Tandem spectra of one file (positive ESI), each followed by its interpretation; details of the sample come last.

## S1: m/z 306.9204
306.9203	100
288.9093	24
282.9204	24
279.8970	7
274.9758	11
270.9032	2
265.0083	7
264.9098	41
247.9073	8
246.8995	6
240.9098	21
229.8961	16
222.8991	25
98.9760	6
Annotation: Reads as inorganic or metal-containing ion. Confidence 0.80. It comes off at 3.3 min.

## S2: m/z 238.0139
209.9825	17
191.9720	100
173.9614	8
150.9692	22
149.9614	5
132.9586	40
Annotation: Reads as inorganic or metal-containing ion. Confidence 0.80. It comes off at 3.8 min.

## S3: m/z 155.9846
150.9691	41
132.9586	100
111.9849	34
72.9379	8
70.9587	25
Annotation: Reads as inorganic or metal-containing ion. Confidence 0.80. It comes off at 3.6 min.

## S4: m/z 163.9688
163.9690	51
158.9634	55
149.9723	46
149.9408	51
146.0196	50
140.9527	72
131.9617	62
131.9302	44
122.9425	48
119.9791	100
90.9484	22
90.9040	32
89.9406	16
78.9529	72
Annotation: Reads as inorganic or metal-containing ion. Confidence 0.80. It comes off at 3.3 min.

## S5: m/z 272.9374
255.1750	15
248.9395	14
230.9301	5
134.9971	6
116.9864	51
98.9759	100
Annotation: Reads as inorganic or metal-containing ion. Confidence 0.80. It comes off at 3.4 min.

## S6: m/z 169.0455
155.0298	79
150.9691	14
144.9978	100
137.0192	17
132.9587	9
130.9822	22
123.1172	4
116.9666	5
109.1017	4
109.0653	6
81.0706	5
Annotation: Losses from the precursor: CH4O to 137.0192. No formula scored well. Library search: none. It comes off at 3.8 min.

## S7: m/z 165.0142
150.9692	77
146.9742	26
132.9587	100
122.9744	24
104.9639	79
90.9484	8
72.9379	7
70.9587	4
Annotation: Reads as inorganic or metal-containing ion. Confidence 0.80. It comes off at 3.4 min.

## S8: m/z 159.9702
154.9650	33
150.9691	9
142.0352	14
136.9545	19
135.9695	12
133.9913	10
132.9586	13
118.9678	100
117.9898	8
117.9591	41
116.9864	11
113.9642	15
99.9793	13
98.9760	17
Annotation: Reads as inorganic or metal-containing ion. Confidence 0.80. It comes off at 3.3 min.

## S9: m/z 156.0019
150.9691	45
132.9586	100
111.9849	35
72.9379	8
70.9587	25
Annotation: Reads as inorganic or metal-containing ion. Confidence 0.65. It comes off at 3.7 min.

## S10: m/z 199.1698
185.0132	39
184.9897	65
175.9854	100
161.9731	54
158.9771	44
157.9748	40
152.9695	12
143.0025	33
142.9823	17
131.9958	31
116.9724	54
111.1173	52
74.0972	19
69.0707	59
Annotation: The ion is C12H23O2+. Much of the strong signal is not assigned to this ion. It comes off at 3.3 min.

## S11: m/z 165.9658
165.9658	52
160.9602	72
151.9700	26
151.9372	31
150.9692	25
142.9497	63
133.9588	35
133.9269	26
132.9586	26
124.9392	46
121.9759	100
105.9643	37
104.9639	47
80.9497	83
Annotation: Reads as inorganic or metal-containing ion. Confidence 0.80. It comes off at 3.4 min.

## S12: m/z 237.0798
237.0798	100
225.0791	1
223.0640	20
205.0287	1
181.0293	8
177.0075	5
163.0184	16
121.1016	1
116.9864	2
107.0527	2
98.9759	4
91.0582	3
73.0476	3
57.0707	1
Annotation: Reads as metal adduct ion. Confidence 0.55. It comes off at 3.8 min.

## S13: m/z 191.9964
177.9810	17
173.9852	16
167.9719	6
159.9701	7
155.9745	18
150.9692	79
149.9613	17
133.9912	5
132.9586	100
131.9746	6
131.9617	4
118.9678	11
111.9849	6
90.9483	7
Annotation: Reads as inorganic or metal-containing ion. Confidence 0.80. It comes off at 3.3 min.

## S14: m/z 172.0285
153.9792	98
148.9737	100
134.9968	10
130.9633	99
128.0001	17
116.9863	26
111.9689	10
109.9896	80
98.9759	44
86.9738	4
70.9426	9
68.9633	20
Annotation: Reads as inorganic or metal-containing ion. Confidence 0.80. It comes off at 3.5 min.

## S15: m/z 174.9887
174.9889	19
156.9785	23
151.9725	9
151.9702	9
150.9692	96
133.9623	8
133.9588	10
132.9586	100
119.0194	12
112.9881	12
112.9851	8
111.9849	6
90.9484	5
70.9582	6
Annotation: Reads as inorganic or metal-containing ion. Confidence 0.80. It comes off at 3.4 min.

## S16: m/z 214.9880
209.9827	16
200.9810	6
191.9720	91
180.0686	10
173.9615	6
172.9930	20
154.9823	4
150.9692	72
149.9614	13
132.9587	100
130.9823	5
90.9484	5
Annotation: Reads as inorganic or metal-containing ion. Confidence 0.80. It comes off at 3.8 min.

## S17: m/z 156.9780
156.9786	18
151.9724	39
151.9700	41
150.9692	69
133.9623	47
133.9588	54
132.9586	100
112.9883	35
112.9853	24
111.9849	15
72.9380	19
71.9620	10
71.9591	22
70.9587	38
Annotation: Reads as inorganic or metal-containing ion. Confidence 0.80. It comes off at 3.6 min.

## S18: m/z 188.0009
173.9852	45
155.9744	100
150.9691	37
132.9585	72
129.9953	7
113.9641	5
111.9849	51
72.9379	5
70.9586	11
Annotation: Reads as inorganic or metal-containing ion. Confidence 0.80. It comes off at 3.8 min.

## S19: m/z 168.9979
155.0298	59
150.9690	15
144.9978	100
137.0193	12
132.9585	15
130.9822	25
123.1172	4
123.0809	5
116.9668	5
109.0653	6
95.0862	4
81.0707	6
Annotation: No formula scored well. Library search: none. It comes off at 3.3 min.

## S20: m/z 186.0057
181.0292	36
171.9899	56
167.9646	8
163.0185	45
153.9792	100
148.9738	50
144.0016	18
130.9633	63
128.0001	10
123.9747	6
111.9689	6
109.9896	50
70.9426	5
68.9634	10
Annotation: Reads as inorganic or metal-containing ion. Confidence 0.80. It comes off at 3.3 min.

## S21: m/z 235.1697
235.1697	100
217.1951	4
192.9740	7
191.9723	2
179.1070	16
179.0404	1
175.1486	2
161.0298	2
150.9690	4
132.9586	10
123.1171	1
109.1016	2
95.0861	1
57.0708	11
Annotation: Ion C15H23O2+, likely [M+H]+ of C15H22O2; structure open. Confidence 0.86. It comes off at 3.7 min.
Peaks:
m/z 235.1697 precursor
m/z 179.1070 C11H15O2+ loss of C4H8
m/z 175.1486 C13H19+ loss of C2H4O2
m/z 123.1171 C9H15+
m/z 109.1016 C8H13+
m/z 95.0861 C7H11+
m/z 57.0708 C4H9+
Structure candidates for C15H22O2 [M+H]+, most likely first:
3,5-Ditert-butyl-4-hydroxybenzaldehyde, CC(C)(C)c1cc(C=O)cc(C(C)(C)C)c1O 0.39
3,5-Di-tert-butylsalicylaldehyde, CC(C)(C)c1cc(C=O)c(O)c(C(C)(C)C)c1 0.09
not listed 0.52

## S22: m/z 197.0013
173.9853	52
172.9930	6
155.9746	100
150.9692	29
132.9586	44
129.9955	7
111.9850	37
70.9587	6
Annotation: Reads as inorganic or metal-containing ion. Confidence 0.80. It comes off at 3.8 min.

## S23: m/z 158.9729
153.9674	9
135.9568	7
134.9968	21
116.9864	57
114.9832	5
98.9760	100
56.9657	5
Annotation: Reads as inorganic or metal-containing ion. Confidence 0.80. It comes off at 3.8 min.

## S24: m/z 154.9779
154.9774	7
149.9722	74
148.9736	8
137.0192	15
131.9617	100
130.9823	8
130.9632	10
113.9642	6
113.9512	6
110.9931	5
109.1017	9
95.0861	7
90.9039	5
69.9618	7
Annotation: No formula scored well. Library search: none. It comes off at 3.3 min.

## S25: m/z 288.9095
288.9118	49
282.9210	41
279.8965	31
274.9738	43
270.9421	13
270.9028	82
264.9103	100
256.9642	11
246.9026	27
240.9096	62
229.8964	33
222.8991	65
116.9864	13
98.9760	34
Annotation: Reads as inorganic or metal-containing ion. Confidence 0.80. It comes off at 3.7 min.

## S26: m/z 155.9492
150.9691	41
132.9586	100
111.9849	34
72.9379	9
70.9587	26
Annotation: Reads as inorganic or metal-containing ion. Confidence 0.65. It comes off at 3.6 min.

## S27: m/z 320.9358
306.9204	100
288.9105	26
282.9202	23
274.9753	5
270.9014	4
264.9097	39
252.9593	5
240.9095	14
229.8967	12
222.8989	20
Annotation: Reads as inorganic or metal-containing ion. Confidence 0.80. It comes off at 3.3 min.

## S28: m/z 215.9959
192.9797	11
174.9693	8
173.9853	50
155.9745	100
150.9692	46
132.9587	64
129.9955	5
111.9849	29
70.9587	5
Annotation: Reads as inorganic or metal-containing ion. Confidence 0.80. It comes off at 3.8 min.

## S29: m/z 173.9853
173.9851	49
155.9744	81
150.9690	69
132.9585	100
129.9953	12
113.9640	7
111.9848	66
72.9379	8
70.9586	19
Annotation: Reads as inorganic or metal-containing ion. Confidence 0.80. It comes off at 3.8 min.

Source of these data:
Acquired on: Q Exactive
Run type: blank
Data set: Tiny Earth JGI strains Batch 1
